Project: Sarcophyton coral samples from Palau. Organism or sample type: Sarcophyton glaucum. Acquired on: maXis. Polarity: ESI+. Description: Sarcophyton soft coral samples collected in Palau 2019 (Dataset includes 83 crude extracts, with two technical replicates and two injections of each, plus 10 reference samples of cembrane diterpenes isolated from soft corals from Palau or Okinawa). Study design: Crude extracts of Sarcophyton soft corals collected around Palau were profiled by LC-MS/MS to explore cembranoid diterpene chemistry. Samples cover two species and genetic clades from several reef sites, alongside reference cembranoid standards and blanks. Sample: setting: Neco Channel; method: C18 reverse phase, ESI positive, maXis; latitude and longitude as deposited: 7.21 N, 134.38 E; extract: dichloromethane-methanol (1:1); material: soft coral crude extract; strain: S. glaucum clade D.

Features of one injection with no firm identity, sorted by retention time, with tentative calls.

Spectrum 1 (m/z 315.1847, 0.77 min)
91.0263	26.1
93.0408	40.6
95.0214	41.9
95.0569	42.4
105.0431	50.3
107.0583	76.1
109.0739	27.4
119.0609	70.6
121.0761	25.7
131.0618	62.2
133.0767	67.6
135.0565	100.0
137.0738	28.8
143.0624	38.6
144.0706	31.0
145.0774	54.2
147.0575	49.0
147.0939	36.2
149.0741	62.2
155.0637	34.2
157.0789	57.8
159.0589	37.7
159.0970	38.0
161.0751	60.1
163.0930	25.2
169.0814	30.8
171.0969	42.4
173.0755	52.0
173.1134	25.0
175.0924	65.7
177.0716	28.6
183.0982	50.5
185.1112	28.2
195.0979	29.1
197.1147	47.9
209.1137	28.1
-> By mass alone: 119.0609 C7H7N2+. No formula scored well. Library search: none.

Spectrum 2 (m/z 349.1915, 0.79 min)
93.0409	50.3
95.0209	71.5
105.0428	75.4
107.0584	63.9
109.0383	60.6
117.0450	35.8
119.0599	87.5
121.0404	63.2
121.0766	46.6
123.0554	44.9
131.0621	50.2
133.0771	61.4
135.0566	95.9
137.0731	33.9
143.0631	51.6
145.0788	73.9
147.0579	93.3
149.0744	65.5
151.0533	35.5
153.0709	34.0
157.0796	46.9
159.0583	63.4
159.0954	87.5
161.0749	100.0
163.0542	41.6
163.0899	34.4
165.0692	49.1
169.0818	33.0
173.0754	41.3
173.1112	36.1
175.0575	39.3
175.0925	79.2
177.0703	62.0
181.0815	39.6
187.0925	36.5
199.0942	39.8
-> Best ion formula, uncertain: C22H25N2O2+. Another ion of the same compound would help confirm this. Some main peaks are unassigned, so the spectrum may be mixed.

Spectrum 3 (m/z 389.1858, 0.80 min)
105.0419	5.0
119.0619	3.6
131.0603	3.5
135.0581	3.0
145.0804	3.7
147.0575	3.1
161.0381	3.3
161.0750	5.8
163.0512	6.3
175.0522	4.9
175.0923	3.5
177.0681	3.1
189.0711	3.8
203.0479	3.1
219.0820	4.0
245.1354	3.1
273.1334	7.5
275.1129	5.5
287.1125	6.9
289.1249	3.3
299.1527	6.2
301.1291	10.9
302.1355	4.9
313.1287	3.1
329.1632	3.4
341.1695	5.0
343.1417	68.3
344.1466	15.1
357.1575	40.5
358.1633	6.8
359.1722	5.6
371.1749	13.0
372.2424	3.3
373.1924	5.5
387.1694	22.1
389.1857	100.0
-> Neutral losses: H2O to 371.1749. No formula scored well. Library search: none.

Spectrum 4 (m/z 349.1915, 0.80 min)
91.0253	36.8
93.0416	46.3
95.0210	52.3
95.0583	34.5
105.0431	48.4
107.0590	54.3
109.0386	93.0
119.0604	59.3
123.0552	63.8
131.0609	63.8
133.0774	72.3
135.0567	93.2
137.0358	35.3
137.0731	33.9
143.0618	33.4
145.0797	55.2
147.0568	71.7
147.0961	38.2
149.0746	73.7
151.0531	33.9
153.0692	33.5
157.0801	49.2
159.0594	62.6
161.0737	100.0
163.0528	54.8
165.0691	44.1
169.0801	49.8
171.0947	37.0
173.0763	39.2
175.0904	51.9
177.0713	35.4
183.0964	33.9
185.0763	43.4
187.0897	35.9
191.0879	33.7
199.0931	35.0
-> Best ion formula, uncertain: C22H25N2O2+. Another ion of the same compound would help confirm this. Some main peaks are unassigned, so the spectrum may be mixed.

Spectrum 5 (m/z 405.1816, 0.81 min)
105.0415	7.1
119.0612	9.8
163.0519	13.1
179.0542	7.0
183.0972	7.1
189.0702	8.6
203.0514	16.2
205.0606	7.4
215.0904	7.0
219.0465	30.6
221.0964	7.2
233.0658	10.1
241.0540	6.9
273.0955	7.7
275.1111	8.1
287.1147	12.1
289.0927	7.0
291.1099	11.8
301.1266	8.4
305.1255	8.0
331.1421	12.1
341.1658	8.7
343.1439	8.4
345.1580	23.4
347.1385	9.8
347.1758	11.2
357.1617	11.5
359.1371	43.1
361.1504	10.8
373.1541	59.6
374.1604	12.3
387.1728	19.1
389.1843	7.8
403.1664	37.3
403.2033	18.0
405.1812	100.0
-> C24H25N2O4+; most likely C24H24N2O4 as [M+H]+. No structure assigned.

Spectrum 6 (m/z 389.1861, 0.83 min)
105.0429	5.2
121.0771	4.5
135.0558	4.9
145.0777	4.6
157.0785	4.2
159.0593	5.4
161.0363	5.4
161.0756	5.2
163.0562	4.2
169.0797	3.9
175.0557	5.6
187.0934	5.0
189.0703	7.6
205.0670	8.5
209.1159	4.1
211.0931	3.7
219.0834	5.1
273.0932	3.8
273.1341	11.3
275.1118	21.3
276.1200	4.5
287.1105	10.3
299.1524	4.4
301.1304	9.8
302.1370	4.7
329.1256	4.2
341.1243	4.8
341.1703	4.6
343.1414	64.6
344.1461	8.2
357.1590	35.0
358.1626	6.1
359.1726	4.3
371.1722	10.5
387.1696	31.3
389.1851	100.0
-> Neutral losses: CH4O to 357.1590. No formula scored well. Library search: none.

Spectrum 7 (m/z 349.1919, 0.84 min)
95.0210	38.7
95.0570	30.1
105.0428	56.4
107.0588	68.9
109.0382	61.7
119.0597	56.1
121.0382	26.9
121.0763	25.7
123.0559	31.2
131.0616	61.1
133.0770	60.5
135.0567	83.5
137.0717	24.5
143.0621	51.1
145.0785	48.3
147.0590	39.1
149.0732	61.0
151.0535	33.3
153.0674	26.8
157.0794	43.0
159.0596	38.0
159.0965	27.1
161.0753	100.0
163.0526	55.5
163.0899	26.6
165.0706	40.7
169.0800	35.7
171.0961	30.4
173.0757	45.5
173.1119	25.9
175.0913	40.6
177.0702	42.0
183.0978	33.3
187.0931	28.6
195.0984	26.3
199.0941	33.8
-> Best ion formula, uncertain: C22H25N2O2+. Another ion of the same compound would help confirm this. Some main peaks are unassigned, so the spectrum may be mixed.

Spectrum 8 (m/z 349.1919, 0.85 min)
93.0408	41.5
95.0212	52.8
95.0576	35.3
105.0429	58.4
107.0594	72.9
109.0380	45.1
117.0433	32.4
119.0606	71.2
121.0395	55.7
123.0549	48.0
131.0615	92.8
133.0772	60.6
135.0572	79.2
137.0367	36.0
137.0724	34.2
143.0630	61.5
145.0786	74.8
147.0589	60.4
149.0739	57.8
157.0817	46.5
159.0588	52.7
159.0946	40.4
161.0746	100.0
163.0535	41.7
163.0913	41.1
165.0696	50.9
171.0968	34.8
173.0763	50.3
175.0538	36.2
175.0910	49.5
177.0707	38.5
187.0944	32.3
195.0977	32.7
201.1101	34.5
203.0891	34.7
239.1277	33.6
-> Best ion formula, uncertain: C22H25N2O2+. Another ion of the same compound would help confirm this. Some main peaks are unassigned, so the spectrum may be mixed.

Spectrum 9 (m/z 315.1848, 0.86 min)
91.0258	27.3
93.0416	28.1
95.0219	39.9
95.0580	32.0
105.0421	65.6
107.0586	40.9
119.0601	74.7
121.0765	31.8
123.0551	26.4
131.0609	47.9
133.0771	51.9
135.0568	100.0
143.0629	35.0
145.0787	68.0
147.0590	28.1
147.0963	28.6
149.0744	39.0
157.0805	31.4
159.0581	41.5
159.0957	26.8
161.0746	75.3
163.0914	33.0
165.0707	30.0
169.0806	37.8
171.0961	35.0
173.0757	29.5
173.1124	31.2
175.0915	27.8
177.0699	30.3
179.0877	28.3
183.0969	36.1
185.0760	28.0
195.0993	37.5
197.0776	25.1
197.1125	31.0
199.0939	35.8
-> By mass alone: 123.0551 C6H7N2O+, 119.0601 C7H7N2+. No formula scored well. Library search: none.

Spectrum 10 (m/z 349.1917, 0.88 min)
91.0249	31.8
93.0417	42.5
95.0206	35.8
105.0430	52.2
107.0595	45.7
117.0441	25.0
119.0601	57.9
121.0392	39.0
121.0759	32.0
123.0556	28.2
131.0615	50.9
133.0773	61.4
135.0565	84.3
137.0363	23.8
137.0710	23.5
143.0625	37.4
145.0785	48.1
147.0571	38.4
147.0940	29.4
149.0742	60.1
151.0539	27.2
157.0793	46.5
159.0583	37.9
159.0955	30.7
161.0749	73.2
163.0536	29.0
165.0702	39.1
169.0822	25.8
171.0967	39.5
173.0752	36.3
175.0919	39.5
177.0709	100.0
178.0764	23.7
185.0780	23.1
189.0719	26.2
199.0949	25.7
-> Best ion formula, uncertain: C22H25N2O2+. Another ion of the same compound would help confirm this. Some main peaks are unassigned, so the spectrum may be mixed.

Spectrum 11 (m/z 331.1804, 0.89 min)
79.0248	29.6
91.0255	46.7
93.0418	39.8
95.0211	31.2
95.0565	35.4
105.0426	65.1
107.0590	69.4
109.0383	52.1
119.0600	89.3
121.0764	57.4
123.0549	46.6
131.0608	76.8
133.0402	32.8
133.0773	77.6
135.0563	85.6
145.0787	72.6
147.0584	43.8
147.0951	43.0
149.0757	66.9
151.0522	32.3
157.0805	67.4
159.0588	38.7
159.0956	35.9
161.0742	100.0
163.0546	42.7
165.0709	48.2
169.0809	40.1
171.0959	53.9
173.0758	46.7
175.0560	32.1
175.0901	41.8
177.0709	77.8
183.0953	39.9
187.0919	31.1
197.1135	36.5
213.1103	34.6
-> By mass alone: 163.0546 C13H7+, 123.0549 C6H7N2O+, 119.0600 C7H7N2+. No formula scored well. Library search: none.

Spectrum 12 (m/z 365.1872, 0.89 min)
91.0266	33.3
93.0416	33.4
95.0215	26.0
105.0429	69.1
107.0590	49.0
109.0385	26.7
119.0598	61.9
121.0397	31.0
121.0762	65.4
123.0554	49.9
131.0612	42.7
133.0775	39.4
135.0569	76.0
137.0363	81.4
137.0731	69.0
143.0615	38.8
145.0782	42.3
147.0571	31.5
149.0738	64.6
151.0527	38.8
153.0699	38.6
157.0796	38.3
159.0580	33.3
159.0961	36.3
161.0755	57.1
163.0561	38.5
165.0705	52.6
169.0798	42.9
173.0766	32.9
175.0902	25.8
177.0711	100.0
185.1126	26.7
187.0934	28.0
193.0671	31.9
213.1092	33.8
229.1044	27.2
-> By mass alone: 123.0554 C6H7N2O+, 119.0598 C7H7N2+. No formula scored well. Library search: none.

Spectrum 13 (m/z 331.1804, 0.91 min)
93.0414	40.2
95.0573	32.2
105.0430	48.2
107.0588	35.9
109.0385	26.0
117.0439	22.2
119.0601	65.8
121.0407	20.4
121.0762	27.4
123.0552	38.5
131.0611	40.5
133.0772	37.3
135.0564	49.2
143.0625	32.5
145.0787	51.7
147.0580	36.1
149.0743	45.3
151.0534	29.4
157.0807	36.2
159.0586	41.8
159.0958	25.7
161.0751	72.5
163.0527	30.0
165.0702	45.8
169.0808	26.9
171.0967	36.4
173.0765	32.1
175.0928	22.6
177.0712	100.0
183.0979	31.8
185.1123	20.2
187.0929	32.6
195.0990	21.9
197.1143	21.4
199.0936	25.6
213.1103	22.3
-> By mass alone: 165.0702 C13H9+, 123.0552 C6H7N2O+, 119.0601 C7H7N2+. No formula scored well. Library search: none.

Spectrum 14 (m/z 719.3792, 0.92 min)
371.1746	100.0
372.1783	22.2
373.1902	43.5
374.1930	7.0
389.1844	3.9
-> Tentative formulas, best first: C34H59N2O12S+ (score 0.28, explains 100%). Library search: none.

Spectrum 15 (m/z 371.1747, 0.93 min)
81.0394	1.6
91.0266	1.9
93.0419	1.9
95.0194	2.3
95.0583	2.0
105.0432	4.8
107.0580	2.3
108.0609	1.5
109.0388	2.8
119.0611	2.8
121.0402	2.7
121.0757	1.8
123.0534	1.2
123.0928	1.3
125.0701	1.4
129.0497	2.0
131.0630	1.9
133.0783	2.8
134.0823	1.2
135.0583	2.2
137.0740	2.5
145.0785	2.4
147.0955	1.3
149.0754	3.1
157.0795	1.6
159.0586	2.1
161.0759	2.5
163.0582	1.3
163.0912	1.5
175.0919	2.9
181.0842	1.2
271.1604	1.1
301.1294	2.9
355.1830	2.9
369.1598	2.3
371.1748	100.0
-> Best ion formula, uncertain: C24H23N2O2+. Possibly formed in the source.

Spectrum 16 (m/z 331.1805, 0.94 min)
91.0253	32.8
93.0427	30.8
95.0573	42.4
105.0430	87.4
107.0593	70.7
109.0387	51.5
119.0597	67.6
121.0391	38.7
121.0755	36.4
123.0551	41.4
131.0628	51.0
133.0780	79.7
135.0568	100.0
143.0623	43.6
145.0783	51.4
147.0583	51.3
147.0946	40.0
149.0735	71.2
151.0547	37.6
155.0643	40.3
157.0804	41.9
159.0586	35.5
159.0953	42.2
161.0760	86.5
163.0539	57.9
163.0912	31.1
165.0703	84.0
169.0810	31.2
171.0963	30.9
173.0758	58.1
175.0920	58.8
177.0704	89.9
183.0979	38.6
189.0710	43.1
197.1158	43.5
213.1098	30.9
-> By mass alone: 165.0703 C13H9+, 151.0547 C12H7+, 123.0551 C6H7N2O+. No formula scored well. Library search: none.
